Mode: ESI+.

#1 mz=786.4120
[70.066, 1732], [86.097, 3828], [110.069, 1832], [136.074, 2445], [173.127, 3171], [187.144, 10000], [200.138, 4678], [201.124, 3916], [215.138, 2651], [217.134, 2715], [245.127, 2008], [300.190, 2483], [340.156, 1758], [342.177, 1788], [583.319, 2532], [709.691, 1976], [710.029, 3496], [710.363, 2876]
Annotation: Fragments with one fitting formula: 86.097 C5H12N+, 70.066 C4H8N+. Formula: undetermined. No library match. Elutes at 4.7 min.

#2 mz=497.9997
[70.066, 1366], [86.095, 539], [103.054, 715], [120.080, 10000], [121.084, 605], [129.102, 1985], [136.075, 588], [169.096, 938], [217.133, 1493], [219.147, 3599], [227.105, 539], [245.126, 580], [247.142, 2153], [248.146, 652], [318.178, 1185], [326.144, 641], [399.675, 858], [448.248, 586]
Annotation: Fragments with one fitting formula: 103.054 C8H7+, 86.095 C5H12N+, 70.066 C4H8N+. Formula: undetermined. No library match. Elutes at 4.1 min.

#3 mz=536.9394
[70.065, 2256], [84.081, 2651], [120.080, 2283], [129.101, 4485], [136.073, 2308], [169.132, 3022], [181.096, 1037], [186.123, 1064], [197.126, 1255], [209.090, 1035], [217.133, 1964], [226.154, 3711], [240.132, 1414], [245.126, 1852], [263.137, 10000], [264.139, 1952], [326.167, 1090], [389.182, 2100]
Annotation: Fragments with one fitting formula: 84.081 C5H10N+, 70.065 C4H8N+. Formula: undetermined. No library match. Elutes at 3.7 min.

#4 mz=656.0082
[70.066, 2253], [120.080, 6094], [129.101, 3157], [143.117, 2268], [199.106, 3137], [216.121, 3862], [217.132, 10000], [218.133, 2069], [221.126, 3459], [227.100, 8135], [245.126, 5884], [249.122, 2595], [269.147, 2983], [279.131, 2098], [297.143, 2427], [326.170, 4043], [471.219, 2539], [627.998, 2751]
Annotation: Fragments with one fitting formula: 70.066 C4H8N+. Formula: undetermined. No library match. Elutes at 3.8 min.

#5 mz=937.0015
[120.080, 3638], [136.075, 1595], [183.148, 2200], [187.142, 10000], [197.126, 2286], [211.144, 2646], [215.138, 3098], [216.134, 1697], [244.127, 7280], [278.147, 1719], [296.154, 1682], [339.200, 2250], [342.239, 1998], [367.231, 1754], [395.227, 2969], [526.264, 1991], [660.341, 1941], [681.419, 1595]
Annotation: Formula: undetermined. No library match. Elutes at 5.1 min.

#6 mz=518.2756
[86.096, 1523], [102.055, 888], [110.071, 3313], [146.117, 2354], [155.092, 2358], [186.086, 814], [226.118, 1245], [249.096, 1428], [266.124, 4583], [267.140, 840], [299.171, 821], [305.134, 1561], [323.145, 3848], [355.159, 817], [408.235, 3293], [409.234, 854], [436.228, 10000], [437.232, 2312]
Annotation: Fragments with one fitting formula: 102.055 C4H8NO2+, 86.096 C5H12N+. Formula: undetermined. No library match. Elutes at 3.6 min.

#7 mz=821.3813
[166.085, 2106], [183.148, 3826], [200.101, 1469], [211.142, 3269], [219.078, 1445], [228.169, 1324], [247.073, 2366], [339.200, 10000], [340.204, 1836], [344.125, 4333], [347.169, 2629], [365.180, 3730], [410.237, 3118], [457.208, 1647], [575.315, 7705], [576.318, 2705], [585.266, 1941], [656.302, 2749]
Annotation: Likely formula C37H56N8O11S ([M+H]+, ion C37H57N8O11S+). Estimated probability 0.90. Elutes at 3.7 min.
Candidates for C37H56N8O11S [M+H]+, with the chance of each: 0.21 CCC(C)C(NC(=O)C1CCCN1C(=O)C(CCSC)NC(=O)C(N)CC(=O)O)C(=O)NC(CCC(N)=O)C(=O)NC(C)C(=O)NC(Cc1ccccc1)C(=O)O; 0.07 CCC(C)C(NC(=O)C1CCCN1C(=O)C(CC(=O)O)NC(=O)C(N)CCSC)C(=O)NC(CCC(N)=O)C(=O)NC(C)C(=O)NC(Cc1ccccc1)C(=O)O (in silico); 0.72 something else
Peaks: 183.148: C10H19N2O+

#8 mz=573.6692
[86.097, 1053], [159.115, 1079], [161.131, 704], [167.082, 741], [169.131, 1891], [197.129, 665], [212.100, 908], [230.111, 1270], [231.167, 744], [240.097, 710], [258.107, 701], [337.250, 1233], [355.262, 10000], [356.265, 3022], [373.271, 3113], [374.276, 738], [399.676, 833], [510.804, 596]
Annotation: Fragments with one fitting formula: 86.097 C5H12N+. Formula: undetermined. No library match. Elutes at 4.4 min.

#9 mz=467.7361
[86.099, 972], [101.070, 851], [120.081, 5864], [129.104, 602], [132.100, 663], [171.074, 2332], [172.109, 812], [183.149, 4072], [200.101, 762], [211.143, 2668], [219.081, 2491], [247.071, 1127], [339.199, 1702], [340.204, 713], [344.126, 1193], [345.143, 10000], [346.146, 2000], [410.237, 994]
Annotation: Fragments with one fitting formula: 101.070 C4H9N2O+. Formula: undetermined. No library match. Elutes at 4.3 min.

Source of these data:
Organism: Mus musculus
Instrument: impact
Method: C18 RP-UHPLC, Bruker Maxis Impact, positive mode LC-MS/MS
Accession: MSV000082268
